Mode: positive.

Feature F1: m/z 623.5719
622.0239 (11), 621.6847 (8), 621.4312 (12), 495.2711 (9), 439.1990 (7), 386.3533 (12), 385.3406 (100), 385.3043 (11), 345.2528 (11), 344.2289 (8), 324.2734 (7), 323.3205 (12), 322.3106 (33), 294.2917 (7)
[M+H]+ of C38H74N2O4; a weak lead is 2,6-bis(hexadecanoylamino)hexanoic acid, CCCCCCCCCCCCCCCC(=O)NCCCCC(NC(=O)CCCCCCCCCCCCCCC)C(=O)O or something close to it. It comes off at 10.6 min.
Chance of each structure for C38H74N2O4 [M+H]+: 2,6-bis(hexadecanoylamino)hexanoic acid, CCCCCCCCCCCCCCCC(=O)NCCCCC(NC(=O)CCCCCCCCCCCCCCC)C(=O)O 0.51; none of these 0.49
Peak assignments: 322.3106: C21H40NO+; 385.3043: C21H41N2O4+; 385.3406: C22H45N2O3+

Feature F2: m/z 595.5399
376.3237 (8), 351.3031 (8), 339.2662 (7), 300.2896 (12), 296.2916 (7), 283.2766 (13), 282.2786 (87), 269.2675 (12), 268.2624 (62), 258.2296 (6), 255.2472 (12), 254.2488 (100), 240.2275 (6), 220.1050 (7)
Probably Cer 36:3;O3, C36H67NO4, as [M+NH4]+. It comes off at 10.7 min.
Peak assignments: 254.2488: C16H32NO+; 268.2624: C17H34NO+; 282.2786: C18H36NO+; 300.2896: C18H38NO2+

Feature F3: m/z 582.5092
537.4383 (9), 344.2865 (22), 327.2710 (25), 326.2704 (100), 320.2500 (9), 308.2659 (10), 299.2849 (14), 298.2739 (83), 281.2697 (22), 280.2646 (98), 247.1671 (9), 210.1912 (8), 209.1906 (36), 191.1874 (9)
Ion formula probably C35H68NO5+. It comes off at 10.8 min.
Peak assignments: 209.1906: C14H25O+; 280.2646: C18H34NO+; 298.2739: C18H36NO2+

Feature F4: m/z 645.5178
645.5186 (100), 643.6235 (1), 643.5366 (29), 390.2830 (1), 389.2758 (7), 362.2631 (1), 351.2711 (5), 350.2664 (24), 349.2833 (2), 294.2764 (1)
Ion formula probably C37H70N2NaO5+. Another ion of the same compound would help confirm this. It comes off at 10.8 min.

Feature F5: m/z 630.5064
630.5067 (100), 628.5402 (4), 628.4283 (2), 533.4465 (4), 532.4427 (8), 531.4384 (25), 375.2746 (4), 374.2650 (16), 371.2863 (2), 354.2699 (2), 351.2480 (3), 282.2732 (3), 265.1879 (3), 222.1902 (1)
Ion formula probably C37H69NNaO5+. It comes off at 10.9 min.
Chance of each structure for C37H69NO5 [M+Na]+: CCCCCCCCCCCCCCCC(=O)OC1CC(C(=O)O)N(C(=O)CCCCCCCCCCCCCCC)C1 0.38; none of these 0.62
Peak assignments: 374.2650: C21H37NNaO3+; 630.5067: precursor

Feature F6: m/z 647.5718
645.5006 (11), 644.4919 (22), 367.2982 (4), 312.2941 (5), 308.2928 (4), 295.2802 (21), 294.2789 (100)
Ion formula probably C40H75N2O4+. Another ion of the same compound would help confirm this. It comes off at 10.9 min.
Peak assignments: 294.2789: C19H36NO+

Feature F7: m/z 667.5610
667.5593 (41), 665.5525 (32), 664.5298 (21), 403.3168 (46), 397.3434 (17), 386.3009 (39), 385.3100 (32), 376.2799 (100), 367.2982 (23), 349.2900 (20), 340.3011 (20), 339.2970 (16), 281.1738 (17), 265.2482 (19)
C39H75N2O6+; most likely C39H74N2O6 as [M+H]+. No structure assigned. A better scan would help confirm this. It comes off at 11.0 min.
Peak assignments: 281.1738: C16H25O4+; 340.3011: C24H38N+; 349.2900: C26H37+; 397.3434: C23H45N2O3+; 403.3168: C21H43N2O5+

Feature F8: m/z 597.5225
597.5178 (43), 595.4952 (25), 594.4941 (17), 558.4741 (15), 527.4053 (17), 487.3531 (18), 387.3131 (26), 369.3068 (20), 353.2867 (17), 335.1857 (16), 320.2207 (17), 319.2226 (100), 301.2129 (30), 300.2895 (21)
Ion formula probably C35H69N2O5+. A better scan would help confirm this. It comes off at 11.0 min.

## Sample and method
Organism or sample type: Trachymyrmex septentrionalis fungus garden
Instrument: maXis
Method: C18 reversed phase, ESI, maXis Q-TOF
Extract: dichloromethane/methanol
Material: fungus garden
Study: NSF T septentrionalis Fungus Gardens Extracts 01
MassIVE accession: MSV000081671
